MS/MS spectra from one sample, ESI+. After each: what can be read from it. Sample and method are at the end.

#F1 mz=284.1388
54.0342:6[C3H4N+] 55.0535:9[C4H7+] 65.0381:21[C5H5+] 67.0430:18 67.0527:9[C5H7+] 68.0493:39[C4H6N+] 69.0578:8 77.0372:55[C6H5+] 78.0470:7 82.0640:7[C5H8N+] 91.0542:100[C7H7+] 92.0554:8 102.0425:6 103.0545:11[C8H7+] 104.0498:15[C7H6N+] 105.0319:7 109.0756:27[C6H9N2+] 117.0545:6 118.0638:26[C8H8N+] 120.0805:9[C8H10N+] 130.0655:12[C9H8N+] 133.0497:21
Result: Likely formula C16H17N3O2 ([M+H]+, ion C16H18N3O2+). Estimated probability 0.79. Elutes at 0.7 min.

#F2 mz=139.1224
54.0344:100[C3H4N+ loss of C5H11N] 56.0530:18 60.9897:10 66.9936:2 70.9940:17 81.0424:20 95.0589:79[C5H7N2+ loss of C3H8] 96.0684:6
Result: Likely formula C8H14N2 ([M+H]+, ion C8H15N2+). This scan alone may not settle the call. Estimated probability 0.82. Elutes at 0.7 min.
Chance of each structure for C8H14N2 [M+H]+: 9% N-cyclopropyl-1-methylpyrrolidin-2-imine, CN1CCCC1=NC1CC1; 3% 4-pentyl-1H-pyrazole, CCCCCc1cn[nH]c1; 88% not listed

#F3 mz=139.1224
52.9468:10 54.0337:100[C3H4N+ loss of C5H11N] 55.9340:23 56.0482:66[C3H6N+ loss of C5H9N] 57.9397:3 68.0473:31 78.0372:14 96.0654:29
Result: Likely formula C8H14N2 ([M+H]+, ion C8H15N2+). This scan alone may not settle the call. Estimated probability 0.93. Elutes at 0.8 min.

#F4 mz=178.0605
51.0126:31 52.0089:29 53.0020:23[C3HO+] 53.0143:22[C2HN2+] 53.0253:10 54.0217:100 55.0170:9[C3H3O+] 64.0041:11 66.0187:6 67.0254:8 68.0348:7 70.0014:4 79.0117:10 80.0056:3 80.0246:8[C3H2N3+ loss of C5H6O2] 81.0268:15 93.0214:13 110.0396:3 118.0102:6 120.0247:11 125.0114:4 149.0781:4
Result: Ion formula probably C8H8N3O2+. This scan alone may not settle the call. Estimated probability 0.74. Elutes at 0.8 min.

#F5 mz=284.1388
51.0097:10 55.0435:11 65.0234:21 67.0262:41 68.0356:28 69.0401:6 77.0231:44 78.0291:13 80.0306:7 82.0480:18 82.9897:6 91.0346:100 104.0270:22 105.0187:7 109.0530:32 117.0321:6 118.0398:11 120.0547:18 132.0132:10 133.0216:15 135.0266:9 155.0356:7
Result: Ion formula C16H18N3O2+; adduct and structure open. This scan alone may not settle the call. Some main peaks are unassigned, so the spectrum may be mixed. Elutes at 0.8 min.

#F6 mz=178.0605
51.0125:24 52.0067:40 52.9994:15 53.0130:18 54.0224:100 55.0189:9[C3H3O+] 63.0082:15 64.0067:30 66.0087:10 66.0215:7 67.0286:29[C3H3N2+] 68.0202:7 68.9926:29 78.0198:8 79.0104:3 81.0277:55 90.0104:17 93.0255:21 104.0130:12 117.0203:8 120.0014:12
Result: Ion formula probably C8H8N3O2+. This scan alone may not settle the call. Estimated probability 0.74. Elutes at 0.8 min.

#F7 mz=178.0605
51.0109:33 52.0076:15 53.0017:13[C3HO+] 54.0226:100 55.0183:13[C3H3O+] 62.0030:19[C4N+] 63.0102:8 64.0035:37 64.0162:17 65.0257:17 65.9236:19 66.0214:6 67.0160:21 68.9656:13 68.9944:4 69.0277:11 79.0127:14 80.0186:13 81.0289:40 93.0234:17 95.0004:12
Result: Ion formula probably C8H8N3O2+. This scan alone may not settle the call. Estimated probability 0.74. Elutes at 0.8 min.

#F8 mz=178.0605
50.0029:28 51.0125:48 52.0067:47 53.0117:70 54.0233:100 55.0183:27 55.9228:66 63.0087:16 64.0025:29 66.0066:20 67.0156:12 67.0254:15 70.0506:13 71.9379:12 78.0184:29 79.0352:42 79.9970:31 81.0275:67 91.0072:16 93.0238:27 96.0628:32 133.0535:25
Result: Ion formula probably C8H8N3O2+. This scan alone may not settle the call. Some main peaks are unassigned, so the spectrum may be mixed. Elutes at 0.8 min.

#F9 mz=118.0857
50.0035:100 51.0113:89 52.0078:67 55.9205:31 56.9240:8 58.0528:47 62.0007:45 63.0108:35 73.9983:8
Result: Ion formula probably C5H12NO2+. Elutes at 0.8 min.

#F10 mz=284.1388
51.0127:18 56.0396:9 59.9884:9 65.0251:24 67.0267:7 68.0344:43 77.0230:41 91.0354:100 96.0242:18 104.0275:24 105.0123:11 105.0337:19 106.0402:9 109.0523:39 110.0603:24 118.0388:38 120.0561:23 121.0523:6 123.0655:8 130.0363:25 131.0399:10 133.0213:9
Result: Ion formula C16H18N3O2+; adduct and structure open. This scan alone may not settle the call. Some main peaks are unassigned, so the spectrum may be mixed. Elutes at 0.8 min.

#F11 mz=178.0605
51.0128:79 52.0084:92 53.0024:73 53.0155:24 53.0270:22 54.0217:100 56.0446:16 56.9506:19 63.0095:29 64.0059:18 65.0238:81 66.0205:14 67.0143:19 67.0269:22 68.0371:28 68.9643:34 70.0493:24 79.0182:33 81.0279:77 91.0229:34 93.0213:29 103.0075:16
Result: Ion formula probably C8H8N3O2+. Some main peaks are unassigned, so the spectrum may be mixed. Elutes at 0.8 min.

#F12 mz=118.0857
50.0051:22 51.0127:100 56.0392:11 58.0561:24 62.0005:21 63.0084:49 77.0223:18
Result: Ion formula C5H12NO2+; adduct and structure open. This scan alone may not settle the call. Some main peaks are unassigned, so the spectrum may be mixed. Elutes at 0.8 min.

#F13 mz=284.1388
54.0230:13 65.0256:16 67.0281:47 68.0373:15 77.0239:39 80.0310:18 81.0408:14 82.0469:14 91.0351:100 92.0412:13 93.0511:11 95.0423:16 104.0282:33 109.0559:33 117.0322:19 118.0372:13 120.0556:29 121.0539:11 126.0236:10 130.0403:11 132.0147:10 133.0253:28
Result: Ion formula C16H18N3O2+; adduct and structure open. This scan alone may not settle the call. Some main peaks are unassigned, so the spectrum may be mixed. Elutes at 0.8 min.

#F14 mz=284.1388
54.0221:29 65.0268:38 67.0281:34[C3H3N2+] 68.0355:75 69.0443:27[C3H5N2+] 77.0225:60 78.0284:18 79.0343:14 80.0344:18 82.0499:21 91.0359:100 94.0443:15 95.0418:25 96.0452:19[C5H6NO+] 104.0281:28 105.0363:25 109.0526:65 115.0335:15 118.0416:38 119.0433:20 120.0563:39[C6H6N3+] 143.0368:19
Result: Likely formula C16H17N3O2 ([M+H]+, ion C16H18N3O2+). This scan alone may not settle the call. Estimated probability 0.75. Elutes at 0.8 min.

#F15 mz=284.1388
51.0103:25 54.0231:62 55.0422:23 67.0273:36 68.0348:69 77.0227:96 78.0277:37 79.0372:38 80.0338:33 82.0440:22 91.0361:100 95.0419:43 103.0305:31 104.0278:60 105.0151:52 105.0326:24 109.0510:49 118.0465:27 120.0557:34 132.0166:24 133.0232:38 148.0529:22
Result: Ion formula C16H18N3O2+; adduct and structure open. This scan alone may not settle the call. Elutes at 0.8 min.

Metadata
Sample origin: Antarctic bacteria
Acquired on: Agilent QTOF
Medium: M2
Dataset: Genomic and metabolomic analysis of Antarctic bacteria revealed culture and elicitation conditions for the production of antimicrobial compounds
